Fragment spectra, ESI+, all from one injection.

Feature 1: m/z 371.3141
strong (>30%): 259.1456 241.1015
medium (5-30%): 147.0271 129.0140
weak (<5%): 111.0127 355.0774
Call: The ion is C22H43O4+. A better scan would help confirm this. Much of the strong signal is not assigned to this ion. Eluted at 1582 s.

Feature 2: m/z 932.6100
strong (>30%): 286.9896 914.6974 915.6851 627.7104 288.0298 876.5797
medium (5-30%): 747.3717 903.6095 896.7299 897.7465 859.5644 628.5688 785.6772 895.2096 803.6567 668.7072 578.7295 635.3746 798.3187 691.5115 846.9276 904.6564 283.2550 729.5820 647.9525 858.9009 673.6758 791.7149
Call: Ion formula probably C49H89NO13P+. The selected precursor is its M+2 isotope peak. Eluted at 1606 s.

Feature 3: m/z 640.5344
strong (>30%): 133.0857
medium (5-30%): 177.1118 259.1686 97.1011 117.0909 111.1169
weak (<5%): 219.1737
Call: Assigned ions: 259.1686 C17H23O2+, 97.1011 C7H13+. Tentatively CCCCCCCCCCCCCCCCCCOCCOCCOCCOCCOCCOCCOCCOCCO or a related isomer (C34H70O9, [M+NH4]+). Likely class: Organooxygen compounds. Estimated probability 0.65. Eluted at 1616 s.
Structure candidates for C34H70O9 [M+NH4]+, most likely first: CCCCCCCCCCCCCCCCCCOCCOCCOCCOCCOCCOCCOCCOCCO, p=0.65; something else, p=0.35

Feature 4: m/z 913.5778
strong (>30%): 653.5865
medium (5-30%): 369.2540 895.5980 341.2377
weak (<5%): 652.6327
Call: Ion C49H86O13P+, likely [M+H]+ of C49H85O13P; structure open. A better scan would help confirm this. Estimated probability 0.77. Eluted at 1594 s.

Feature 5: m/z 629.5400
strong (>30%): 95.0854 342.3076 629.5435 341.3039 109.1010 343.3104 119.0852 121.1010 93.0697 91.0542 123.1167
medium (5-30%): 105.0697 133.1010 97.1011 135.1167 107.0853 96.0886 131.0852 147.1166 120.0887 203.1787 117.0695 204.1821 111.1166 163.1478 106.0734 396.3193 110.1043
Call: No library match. No confident formula. Low-mass fragments fit 119.0852 C9H11+, 109.1010 C8H13+, 95.0854 C7H11+. Eluted at 1583 s.

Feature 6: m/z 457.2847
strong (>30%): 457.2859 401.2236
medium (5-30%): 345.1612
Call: Ion C28H42O3P+, likely [M+H]+ of C28H41O3P; structure open. Estimated probability 0.71. Eluted at 1604 s.
Structure candidates for C28H41O3P [M+H]+, most likely first: CC(C)(C)c1cc(C(C)(C)C)c2op(O)oc3c(C(C)(C)C)cc(C(C)(C)C)cc3c2c1, p=0.27; something else, p=0.73

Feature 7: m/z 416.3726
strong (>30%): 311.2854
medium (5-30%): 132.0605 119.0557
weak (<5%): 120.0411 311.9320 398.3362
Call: The ion is C24H50NO4+. A better scan would help confirm this. Much of the strong signal is not assigned to this ion. Eluted at 1617 s.

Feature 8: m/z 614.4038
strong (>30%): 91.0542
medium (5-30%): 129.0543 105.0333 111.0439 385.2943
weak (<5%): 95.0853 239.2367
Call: Ion C36H56NO7+, likely [M+NH4]+ of C36H52O7; structure open. Estimated probability 0.87. Eluted at 1610 s.

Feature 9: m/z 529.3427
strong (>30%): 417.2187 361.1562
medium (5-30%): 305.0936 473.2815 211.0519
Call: Ion formula probably C32H50O4P+. Estimated probability 0.52. Eluted at 1578 s.

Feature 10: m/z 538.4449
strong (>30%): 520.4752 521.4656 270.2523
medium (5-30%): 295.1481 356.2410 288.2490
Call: Ion formula probably C32H60NO5+. A better scan would help confirm this. Much of the strong signal is not assigned to this ion. Eluted at 1577 s.

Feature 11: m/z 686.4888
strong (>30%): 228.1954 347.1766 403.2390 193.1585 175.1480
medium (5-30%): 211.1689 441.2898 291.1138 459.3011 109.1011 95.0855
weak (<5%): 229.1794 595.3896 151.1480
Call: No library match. Formula candidates: C41H69NO5P+, score 0.22. Low-mass fragments fit 109.1011 C8H13+, 95.0855 C7H11+. Eluted at 1577 s.

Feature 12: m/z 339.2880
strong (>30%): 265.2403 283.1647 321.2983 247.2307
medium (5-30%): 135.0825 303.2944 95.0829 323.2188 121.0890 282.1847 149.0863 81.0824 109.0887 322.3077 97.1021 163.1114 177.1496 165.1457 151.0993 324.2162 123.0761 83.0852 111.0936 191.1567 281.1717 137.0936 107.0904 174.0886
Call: The ion is C21H39O3+. A better scan would help confirm this. Much of the strong signal is not assigned to this ion. Eluted at 1583 s.

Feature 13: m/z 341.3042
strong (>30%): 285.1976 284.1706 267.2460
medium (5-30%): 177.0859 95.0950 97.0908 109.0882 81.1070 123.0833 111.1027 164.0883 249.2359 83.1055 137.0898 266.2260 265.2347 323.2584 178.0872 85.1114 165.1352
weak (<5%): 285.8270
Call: Ion formula probably C21H41O3+. A better scan would help confirm this. Much of the strong signal is not assigned to this ion. Eluted at 1594 s.

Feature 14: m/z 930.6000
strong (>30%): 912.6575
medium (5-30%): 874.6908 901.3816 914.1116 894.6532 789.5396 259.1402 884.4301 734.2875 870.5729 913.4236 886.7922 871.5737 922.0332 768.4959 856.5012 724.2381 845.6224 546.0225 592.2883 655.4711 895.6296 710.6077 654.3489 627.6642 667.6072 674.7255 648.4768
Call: Ion formula probably C49H89NO13P+. This ion alone may not settle the call. Much of the strong signal is not assigned to this ion. Eluted at 1574 s.

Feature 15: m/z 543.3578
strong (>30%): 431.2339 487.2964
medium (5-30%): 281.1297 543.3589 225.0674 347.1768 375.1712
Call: Ion C33H52O4P+, likely [M+H]+ of C33H51O4P; structure open. Estimated probability 0.90. Eluted at 1579 s.

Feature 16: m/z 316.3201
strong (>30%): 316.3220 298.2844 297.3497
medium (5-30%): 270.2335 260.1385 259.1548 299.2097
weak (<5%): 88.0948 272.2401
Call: Ion formula probably C19H42NO2+. Eluted at 1580 s.

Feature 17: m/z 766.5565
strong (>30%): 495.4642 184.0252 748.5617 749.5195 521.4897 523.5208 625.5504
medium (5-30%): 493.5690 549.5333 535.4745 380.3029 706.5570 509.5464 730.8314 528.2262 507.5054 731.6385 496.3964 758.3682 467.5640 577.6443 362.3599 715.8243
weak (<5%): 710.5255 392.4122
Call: Ion formula probably C40H81NO10P+. A better scan would help confirm this. Eluted at 1592 s.

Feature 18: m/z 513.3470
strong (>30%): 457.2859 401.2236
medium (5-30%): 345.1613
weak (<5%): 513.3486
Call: Ion formula probably C32H50O3P+. Estimated probability 0.72. Eluted at 1604 s.
Structure candidates for C32H49O3P [M+H]+, most likely first: CC(C)COp1oc2c(C(C)(C)C)cc(C(C)(C)C)cc2c2cc(C(C)(C)C)cc(C(C)(C)C)c2o1, p=0.12; CCCCOp1oc2c(C(C)(C)C)cc(C(C)(C)C)cc2c2cc(C(C)(C)C)cc(C(C)(C)C)c2o1 (in silico), p=0.08; CC(C)COp1oc2c(CC(C)C)cc(CC(C)C)cc2c2cc(CC(C)C)cc(CC(C)C)c2o1, p=0.04; something else, p=0.76

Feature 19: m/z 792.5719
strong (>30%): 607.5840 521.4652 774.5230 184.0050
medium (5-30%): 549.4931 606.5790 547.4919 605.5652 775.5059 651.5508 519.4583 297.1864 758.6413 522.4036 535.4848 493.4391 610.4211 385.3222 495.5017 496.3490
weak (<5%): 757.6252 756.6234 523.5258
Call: Ion formula probably C42H83NO10P+. A better scan would help confirm this. Eluted at 1598 s.

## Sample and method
Source: Homo sapiens
Instrument: LTQ Orbitrap Velos
Preparation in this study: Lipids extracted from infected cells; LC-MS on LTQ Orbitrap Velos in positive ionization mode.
Treatment: mock infection
Time: 48 h post-infection
Dose: MOI 5
Strain: 2B4
Method: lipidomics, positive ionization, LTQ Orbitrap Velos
Material: cells
Dataset: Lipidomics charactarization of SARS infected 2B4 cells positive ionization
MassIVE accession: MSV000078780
